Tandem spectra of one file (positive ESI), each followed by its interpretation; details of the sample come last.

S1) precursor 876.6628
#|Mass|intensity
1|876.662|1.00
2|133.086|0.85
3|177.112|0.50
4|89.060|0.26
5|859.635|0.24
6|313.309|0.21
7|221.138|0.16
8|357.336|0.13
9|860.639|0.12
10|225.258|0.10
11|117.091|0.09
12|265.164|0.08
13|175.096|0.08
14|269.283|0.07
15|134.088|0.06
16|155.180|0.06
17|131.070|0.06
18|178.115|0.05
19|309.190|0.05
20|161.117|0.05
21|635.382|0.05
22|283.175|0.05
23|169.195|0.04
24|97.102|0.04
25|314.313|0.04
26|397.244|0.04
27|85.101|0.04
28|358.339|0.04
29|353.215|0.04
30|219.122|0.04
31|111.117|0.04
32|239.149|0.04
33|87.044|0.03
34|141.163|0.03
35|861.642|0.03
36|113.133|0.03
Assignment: [M+NH4]+ of C44H90O15; a weak lead is CCCCCCCCCCCCCCCCOCCOCCOCCOCCOCCOCCOCCOCCOCCOCCOCCOCCOCCOCCO or something close to it. (p = 0.51). tR 7.7 min.
Candidates for C44H90O15 [M+NH4]+, with the chance of each: CCCCCCCCCCCCCCCCOCCOCCOCCOCCOCCOCCOCCOCCOCCOCCOCCOCCOCCOCCO 0.33; other 0.67
Peak assignments: 876.662 precursor; 859.635 C44H91O15+; 635.382 C28H59O15+; 397.244 C18H37O9+; 357.336 C22H45O3+; 313.309 C20H41O2+; 309.190 C14H29O7+; 283.175 C12H27O7+; 269.283 C18H37O+; 265.164 C12H25O6+; 239.149 C10H23O6+; 225.258 C16H33+; 221.138 C10H21O5+; 219.122 C10H19O5+; 175.096 C8H15O4+; 169.195 C12H25+; 161.117 C8H17O3+; 155.180 C11H23+; 131.070 C6H11O3+; 117.091 C6H13O2+; 111.117 C8H15+; 97.102 C7H13+; 89.060 C4H9O2+; 87.044 C4H7O2+; 85.101 C6H13+

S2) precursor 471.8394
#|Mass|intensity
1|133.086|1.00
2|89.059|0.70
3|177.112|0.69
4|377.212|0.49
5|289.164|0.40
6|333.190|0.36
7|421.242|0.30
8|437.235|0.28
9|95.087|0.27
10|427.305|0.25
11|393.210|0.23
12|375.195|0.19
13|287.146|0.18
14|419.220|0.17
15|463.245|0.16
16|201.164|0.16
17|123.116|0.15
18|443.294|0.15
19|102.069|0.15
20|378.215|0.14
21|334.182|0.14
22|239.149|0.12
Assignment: Fragments with one fitting formula: 123.116 C9H15+, 95.087 C7H11+, 89.059 C4H9O2+. tR 7.7 min.

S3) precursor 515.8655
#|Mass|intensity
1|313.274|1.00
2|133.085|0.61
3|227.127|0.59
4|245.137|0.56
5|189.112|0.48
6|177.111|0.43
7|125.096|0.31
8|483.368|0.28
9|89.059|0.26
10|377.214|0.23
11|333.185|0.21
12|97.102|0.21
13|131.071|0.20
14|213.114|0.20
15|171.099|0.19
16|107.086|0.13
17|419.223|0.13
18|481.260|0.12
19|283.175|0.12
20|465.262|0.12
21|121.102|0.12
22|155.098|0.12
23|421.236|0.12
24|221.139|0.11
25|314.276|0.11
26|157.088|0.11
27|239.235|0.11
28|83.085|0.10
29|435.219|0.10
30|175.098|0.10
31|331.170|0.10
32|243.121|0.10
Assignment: Fragments with one fitting formula: 131.071 C6H11O3+, 121.102 C9H13+, 107.086 C8H11+, 97.102 C7H13+, 89.059 C4H9O2+, 83.085 C6H11+. tR 7.7 min.

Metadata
Species: Homo sapiens
Mass spectrometer: maXis
Side: Left
Method: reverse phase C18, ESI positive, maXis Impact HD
Material: hand skin swab
Treatment: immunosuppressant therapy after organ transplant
Clinical group: transplant recipients, chronic illness
Time: clinic visit
Extract: methanol 100%
Project: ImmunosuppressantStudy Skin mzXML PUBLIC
